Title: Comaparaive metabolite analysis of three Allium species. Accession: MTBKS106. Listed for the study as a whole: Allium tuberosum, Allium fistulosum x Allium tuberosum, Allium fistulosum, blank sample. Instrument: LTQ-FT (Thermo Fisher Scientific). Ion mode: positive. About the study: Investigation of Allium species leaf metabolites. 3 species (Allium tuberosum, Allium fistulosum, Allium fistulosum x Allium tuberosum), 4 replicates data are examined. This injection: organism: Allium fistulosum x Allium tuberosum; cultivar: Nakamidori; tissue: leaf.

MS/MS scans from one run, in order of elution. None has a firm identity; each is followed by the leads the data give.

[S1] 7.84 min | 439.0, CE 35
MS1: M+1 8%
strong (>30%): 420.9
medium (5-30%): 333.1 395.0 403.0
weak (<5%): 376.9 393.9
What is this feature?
Reads as inorganic or metal-containing ion.

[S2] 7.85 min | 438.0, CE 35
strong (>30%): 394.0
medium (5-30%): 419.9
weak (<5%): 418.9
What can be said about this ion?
Reads as inorganic or metal-containing ion. A better scan would help confirm this.

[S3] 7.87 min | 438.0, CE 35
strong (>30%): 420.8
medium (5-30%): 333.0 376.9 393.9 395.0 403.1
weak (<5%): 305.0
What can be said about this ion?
Reads as inorganic or metal-containing ion. A better scan would help confirm this.

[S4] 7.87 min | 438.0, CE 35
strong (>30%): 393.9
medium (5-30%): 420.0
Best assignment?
Reads as inorganic or metal-containing ion. A better scan would help confirm this.

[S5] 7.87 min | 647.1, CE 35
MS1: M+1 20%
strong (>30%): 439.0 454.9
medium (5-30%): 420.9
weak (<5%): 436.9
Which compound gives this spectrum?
Reads as inorganic or metal-containing ion. A better scan would help confirm this.

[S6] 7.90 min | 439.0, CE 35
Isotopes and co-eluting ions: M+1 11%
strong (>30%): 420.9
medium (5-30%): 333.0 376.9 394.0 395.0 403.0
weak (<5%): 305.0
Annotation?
Reads as inorganic or metal-containing ion. A better scan would help confirm this.

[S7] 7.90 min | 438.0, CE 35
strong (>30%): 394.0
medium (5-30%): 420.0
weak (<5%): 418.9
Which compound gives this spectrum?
Reads as inorganic or metal-containing ion. A better scan would help confirm this.

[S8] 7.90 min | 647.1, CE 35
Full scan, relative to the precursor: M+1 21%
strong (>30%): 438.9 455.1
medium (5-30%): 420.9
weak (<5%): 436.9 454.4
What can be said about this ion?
Reads as inorganic or metal-containing ion.
